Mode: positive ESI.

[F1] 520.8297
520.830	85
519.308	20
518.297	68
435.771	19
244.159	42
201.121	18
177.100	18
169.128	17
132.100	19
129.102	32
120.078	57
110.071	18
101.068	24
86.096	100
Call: Fragments with one fitting formula: 86.096 C5H12N+. Often a marker: 86.096 (leucine or isoleucine immonium); isomers are possible. RT = 4.0 min

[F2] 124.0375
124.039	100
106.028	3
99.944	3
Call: Best ion formula, uncertain: C6H6NO2+. A better scan would help confirm this. RT = 3.8 min

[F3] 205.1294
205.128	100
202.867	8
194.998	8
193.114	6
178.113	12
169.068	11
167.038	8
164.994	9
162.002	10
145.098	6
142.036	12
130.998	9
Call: Ion formula C10H18N2NaO+; adduct and structure open. A better scan would help confirm this. RT = 3.4 min

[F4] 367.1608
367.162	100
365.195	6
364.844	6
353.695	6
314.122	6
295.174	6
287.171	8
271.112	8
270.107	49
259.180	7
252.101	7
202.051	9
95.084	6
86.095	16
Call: Likely formula C19H24N2O4 ([M+Na]+, ion C19H24N2NaO4+). A better scan would help confirm this. RT = 3.9 min.
Assigned peaks: 86.095: C5H12N+ | 95.084: C7H11+ | 252.101: C16H14NO2+ | 259.180: C16H23N2O+ | 270.107: C14H17NNaO3+ (C5H7NO lost) | 295.174: C17H24N2NaO+ (C2O3 lost) | 367.162: C19H24N2NaO4+ (precursor)

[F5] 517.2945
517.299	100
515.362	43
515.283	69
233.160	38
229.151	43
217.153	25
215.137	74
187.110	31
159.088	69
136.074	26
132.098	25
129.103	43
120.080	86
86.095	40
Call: Fragments with one fitting formula: 120.080 C8H10N+, 86.095 C5H12N+. Often a marker: 120.080 (phenylalanine immonium), 86.095 (leucine or isoleucine immonium); isomers are possible. RT = 3.6 min

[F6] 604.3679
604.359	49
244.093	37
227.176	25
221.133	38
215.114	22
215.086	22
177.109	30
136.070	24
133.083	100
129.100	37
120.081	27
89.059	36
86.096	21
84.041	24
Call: Fragments with one fitting formula: 89.059 C4H9O2+, 86.096 C5H12N+. Often a marker: 89.059 (polyethylene glycol unit), 86.096 (leucine or isoleucine immonium); isomers are possible. RT = 4.1 min

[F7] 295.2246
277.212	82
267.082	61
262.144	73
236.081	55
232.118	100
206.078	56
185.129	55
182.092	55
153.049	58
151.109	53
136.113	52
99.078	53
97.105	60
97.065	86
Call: Best ion formula, uncertain: C18H31O3+. Some main peaks are unassigned, so the spectrum may be mixed. RT = 4.0 min

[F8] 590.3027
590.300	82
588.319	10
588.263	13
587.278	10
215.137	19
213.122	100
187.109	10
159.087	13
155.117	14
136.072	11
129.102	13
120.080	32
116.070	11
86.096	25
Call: Likely formula C29H43N5O6S ([M+H]+, ion C29H44N5O6S+). A better scan would help confirm this. RT = 3.6 min.
Possible structures for C29H43N5O6S [M+H]+ (probability): CSCCC(NC(=O)C(N)C(C)C)C(=O)NC(Cc1ccccc1)C(=O)N1CCCC1C(=O)N1CCCC1C(=O)O (in silico) (16%) | not listed (84%)
Assigned peaks: 86.096: C5H12N+ | 116.070: C5H10NO2+ | 120.080: C8H10N+ | 129.102: C6H13N2O+ | 155.117: C8H15N2O+ | 159.087: C5H11N4O2+ | 187.109: C13H15O+ | 213.122: C10H17N2O3+ | 215.137: C10H19N2O3+ | 590.300: C29H44N5O6S+ (precursor)

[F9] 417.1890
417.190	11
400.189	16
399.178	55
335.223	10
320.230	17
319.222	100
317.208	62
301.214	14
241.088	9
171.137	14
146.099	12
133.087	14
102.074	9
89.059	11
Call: Precursor loses H2O to 399.178. Fragments with one fitting formula: 89.059 C4H9O2+. RT = 4.1 min

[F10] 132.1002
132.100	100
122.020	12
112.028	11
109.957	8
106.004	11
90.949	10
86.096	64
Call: Likely formula C6H13NO2 ([M+H]+, ion C6H14NO2+). RT = 3.8 min.
Possible structures for C6H13NO2 [M+H]+ (probability): Isoleucine, CCC(C)C(N)C(=O)O (15%) | Leucine, CC(C)CC(N)C(=O)O (4%) | not listed (81%)
Assigned peaks: 86.096: C5H12N+ (CH2O2 lost) | 132.100: C6H14NO2+ (precursor)

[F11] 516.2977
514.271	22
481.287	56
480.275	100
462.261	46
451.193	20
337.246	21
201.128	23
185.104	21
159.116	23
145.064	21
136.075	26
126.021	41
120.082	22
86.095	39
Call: Best ion formula, uncertain: C26H46NO7S+. Likely class: Steroids and steroid derivatives. RT = 4.1 min.
Assigned peaks: 86.095: C5H12N+ | 120.082: C5H14NS+ | 126.021: C2H8NO3S+ | 136.075: C8H10NO+ | 145.064: C10H9O+ | 159.116: C12H15+ | 201.128: C11H21OS+ | 462.261: C26H40NO4S+ (3 H2O lost) | 480.275: C26H42NO5S+ (2 H2O lost)

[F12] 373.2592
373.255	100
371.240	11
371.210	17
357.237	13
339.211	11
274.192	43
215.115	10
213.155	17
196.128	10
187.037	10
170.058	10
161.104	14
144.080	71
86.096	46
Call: Likely formula C21H32N4O2 ([M+H]+, ion C21H33N4O2+). Likely class: Carboxylic acids and derivatives. A better scan would help confirm this. RT = 3.6 min.
Assigned peaks: 86.096: C5H12N+ | 144.080: C10H10N+ | 161.104: C10H13N2+ | 170.058: C11H8NO+ | 215.115: C13H15N2O+ | 274.192: C16H24N3O+ (C5H9NO lost) | 373.255: C21H33N4O2+ (precursor)

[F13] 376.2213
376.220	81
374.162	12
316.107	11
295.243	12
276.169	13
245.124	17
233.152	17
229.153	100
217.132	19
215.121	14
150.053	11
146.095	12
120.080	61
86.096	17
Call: Best ion formula, uncertain: C20H30N3O4+. RT = 3.6 min.
Possible structures for C20H29N3O4 [M+H]+ (probability): Phe-Pro-Ile, CCC(C)C(NC(=O)C1CCCN1C(=O)C(N)Cc1ccccc1)C(=O)O (39%) | CC(C)C(NC(=O)C1CCN(C(=O)C(N)Cc2ccccc2)CC1)C(=O)O (9%) | not listed (52%)
Assigned peaks: 86.096: C5H12N+ | 120.080: C8H10N+ | 146.095: C10H12N+ | 150.053: C8H8NO2+ | 217.132: C13H17N2O+ | 229.153: C11H21N2O3+ | 233.152: C15H21O2+ | 245.124: C14H17N2O2+ | 276.169: C15H22N3O2+ | 376.220: C20H30N3O4+ (precursor)

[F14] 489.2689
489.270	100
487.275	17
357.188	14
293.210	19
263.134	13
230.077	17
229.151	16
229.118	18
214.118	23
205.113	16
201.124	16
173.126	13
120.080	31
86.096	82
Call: Fragments with one fitting formula: 120.080 C8H10N+, 86.096 C5H12N+. Often a marker: 120.080 (phenylalanine immonium), 86.096 (leucine or isoleucine immonium); isomers are possible. RT = 3.6 min

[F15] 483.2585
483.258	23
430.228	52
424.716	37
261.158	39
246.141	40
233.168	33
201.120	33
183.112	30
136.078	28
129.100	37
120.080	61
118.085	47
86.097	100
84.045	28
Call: Fragments with one fitting formula: 118.085 C5H12NO2+, 86.097 C5H12N+, 84.045 C4H6NO+. Often a marker: 86.097 (leucine or isoleucine immonium), 84.045 (glutamate or glutamine fragment); isomers are possible. RT = 3.7 min

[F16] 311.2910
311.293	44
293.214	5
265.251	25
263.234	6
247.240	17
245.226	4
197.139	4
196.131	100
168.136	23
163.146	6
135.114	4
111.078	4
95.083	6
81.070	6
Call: Best ion formula, uncertain: C20H39O2+. A better scan would help confirm this. Some main peaks are unassigned, so the spectrum may be mixed. RT = 3.5 min

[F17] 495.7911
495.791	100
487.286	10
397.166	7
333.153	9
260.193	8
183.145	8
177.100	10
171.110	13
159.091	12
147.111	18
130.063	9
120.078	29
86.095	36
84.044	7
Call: Fragments with one fitting formula: 86.095 C5H12N+. Often a marker: 86.095 (leucine or isoleucine immonium); isomers are possible. RT = 3.8 min

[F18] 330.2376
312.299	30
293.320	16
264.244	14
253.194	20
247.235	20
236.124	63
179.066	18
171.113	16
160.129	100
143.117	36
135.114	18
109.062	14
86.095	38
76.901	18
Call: Best ion formula, uncertain: C16H32N3O4+. A better scan would help confirm this. RT = 3.7 min

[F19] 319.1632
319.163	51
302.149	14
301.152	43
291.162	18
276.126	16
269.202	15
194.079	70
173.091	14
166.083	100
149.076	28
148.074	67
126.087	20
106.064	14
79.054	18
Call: Best ion formula, uncertain: C17H23N2O4+. A better scan would help confirm this. RT = 3.6 min

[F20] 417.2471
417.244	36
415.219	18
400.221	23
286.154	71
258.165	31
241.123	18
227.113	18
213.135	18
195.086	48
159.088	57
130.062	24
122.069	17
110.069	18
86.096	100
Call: Best ion formula, uncertain: C22H33N4O4+. A better scan would help confirm this. RT = 3.5 min.
Possible structures for C22H32N4O4 [M+H]+ (probability): CC(C)CC(NC(=O)C(NC(=O)C(N)Cc1c[nH]c2ccccc12)C(C)C)C(=O)O (10%) | CCC(C)C(NC(=O)C(Cc1c[nH]c2ccccc12)NC(=O)C(N)C(C)C)C(=O)O (8%) | CCC(C)C(NC(=O)C(NC(=O)C(N)Cc1c[nH]c2ccccc12)C(C)C)C(=O)O (5%) | CC(C)CC(NC(=O)C(Cc1c[nH]c2ccccc12)NC(=O)C(N)C(C)C)C(=O)O (4%) | not listed (73%)
Assigned peaks: 86.096: C5H12N+ | 110.069: C5H8N3+ | 122.069: C6H8N3+ | 195.086: C8H11N4O2+ | 213.135: C14H17N2+ | 227.113: C9H15N4O3+ | 400.221: C22H30N3O4+ (NH3 lost) | 417.244: C22H33N4O4+ (precursor)

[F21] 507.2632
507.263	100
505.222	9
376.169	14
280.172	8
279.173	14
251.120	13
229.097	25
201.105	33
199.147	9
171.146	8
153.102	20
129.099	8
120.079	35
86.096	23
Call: Fragments with one fitting formula: 153.102 C8H13N2O+, 86.096 C5H12N+. Often a marker: 86.096 (leucine or isoleucine immonium); isomers are possible. RT = 3.5 min

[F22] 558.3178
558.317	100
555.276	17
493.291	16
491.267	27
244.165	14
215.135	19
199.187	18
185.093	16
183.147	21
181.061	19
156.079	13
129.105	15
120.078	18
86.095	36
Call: Best ion formula, uncertain: C30H49KNO6+. This ion alone may not settle the call. RT = 3.8 min

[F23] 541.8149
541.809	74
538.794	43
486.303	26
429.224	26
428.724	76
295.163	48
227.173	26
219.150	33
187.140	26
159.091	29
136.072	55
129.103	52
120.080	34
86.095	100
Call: Fragments with one fitting formula: 129.103 C6H13N2O+, 120.080 C8H10N+, 86.095 C5H12N+. Often a marker: 120.080 (phenylalanine immonium), 86.095 (leucine or isoleucine immonium); isomers are possible. RT = 3.6 min

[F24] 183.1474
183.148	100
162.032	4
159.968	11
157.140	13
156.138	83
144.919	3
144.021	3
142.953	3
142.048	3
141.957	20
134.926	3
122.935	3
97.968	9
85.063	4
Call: Likely formula C10H18N2O ([M+H]+, ion C10H19N2O+). A better scan would help confirm this. RT = 3.4 min.
Assigned peaks: 85.063: C5H9O+ (C5H10N2 lost) | 156.138: C9H18NO+ (HCN lost) | 183.148: C10H19N2O+ (precursor)

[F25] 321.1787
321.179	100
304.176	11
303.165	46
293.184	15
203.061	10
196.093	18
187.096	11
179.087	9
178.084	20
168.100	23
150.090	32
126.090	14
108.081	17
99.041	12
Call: Ion formula C17H25N2O4+; adduct and structure open. A better scan would help confirm this. RT = 3.8 min.
Assigned peaks: 108.081: C7H10N+ | 126.090: C7H12NO+ | 150.090: C9H12NO+ | 168.100: C9H14NO2+ | 178.084: C10H12NO2+ | 187.096: C9H15O4+ | 293.184: C16H25N2O3+ (CO lost) | 303.165: C17H23N2O3+ (H2O lost) | 321.179: C17H25N2O4+ (precursor)

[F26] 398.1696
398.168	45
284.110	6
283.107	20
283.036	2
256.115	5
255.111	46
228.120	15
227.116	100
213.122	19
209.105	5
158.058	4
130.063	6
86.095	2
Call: Likely formula C21H23N3O5 ([M+H]+, ion C21H24N3O5+). RT = 3.5 min.
Possible structures for C21H23N3O5 [M+H]+ (probability): O=C(Cc1c[nH]c2ccccc12)C(=O)N1CCCC1C(=O)N1CCCC1C(=O)O (in silico) (21%) | not listed (79%)
Assigned peaks: 130.063: C9H8N+ | 158.058: C10H8NO+ | 209.105: C14H13N2+ | 213.122: C10H17N2O3+ | 227.116: C14H15N2O+ | 255.111: C15H15N2O2+ | 398.168: C21H24N3O5+ (precursor)

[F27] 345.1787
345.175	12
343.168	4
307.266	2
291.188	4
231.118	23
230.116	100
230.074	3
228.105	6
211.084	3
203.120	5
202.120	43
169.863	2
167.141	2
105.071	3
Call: Likely formula C19H24N2O4 ([M+H]+, ion C19H25N2O4+). A better scan would help confirm this. RT = 3.9 min.
Assigned peaks: 202.120: C13H16NO+ | 230.116: C14H16NO2+ | 345.175: C19H25N2O4+ (precursor)

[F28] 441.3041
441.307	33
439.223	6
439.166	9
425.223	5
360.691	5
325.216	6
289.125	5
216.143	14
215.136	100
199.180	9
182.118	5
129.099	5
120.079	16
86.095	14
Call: Likely formula C22H40N4O5 ([M+H]+, ion C22H41N4O5+). A better scan would help confirm this. RT = 3.9 min.
Possible structures for C22H40N4O5 [M+H]+ (probability): CCC(C)C(NC(=O)C(N)CC(C)C)C(=O)N1CCCC1C(=O)NC(C(=O)O)C(C)C (in silico) (4%) | CC(C)CC(N)C(=O)NC(CC(C)C)C(=O)N1CCCC1C(=O)NC(C(=O)O)C(C)C (in silico) (3%) | CCC(C)C(N)C(=O)NC(CC(C)C)C(=O)N1CCCC1C(=O)NC(C(=O)O)C(C)C (in silico) (3%) | not listed (90%)
Assigned peaks: 86.095: C5H12N+ | 120.079: C8H10N+ | 129.099: C6H13N2O+ | 182.118: C10H16NO2+ | 199.180: C11H23N2O+ | 215.136: C10H19N2O3+ | 441.307: C22H41N4O5+ (precursor)

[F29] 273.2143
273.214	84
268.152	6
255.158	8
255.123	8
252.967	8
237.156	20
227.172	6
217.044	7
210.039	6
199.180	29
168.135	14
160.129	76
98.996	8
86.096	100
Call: Likely formula C14H28N2O3 ([M+H]+, ion C14H29N2O3+). Likely class: Carboxylic acids and derivatives. A better scan would help confirm this. RT = 3.5 min.
Assigned peaks: 86.096: C5H12N+ | 199.180: C11H23N2O+ (C3H6O2 lost) | 227.172: C12H23N2O2+ (C2H6O lost) | 273.214: C14H29N2O3+ (precursor)

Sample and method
Organism: Mus musculus
MS platform: maXis
Preparation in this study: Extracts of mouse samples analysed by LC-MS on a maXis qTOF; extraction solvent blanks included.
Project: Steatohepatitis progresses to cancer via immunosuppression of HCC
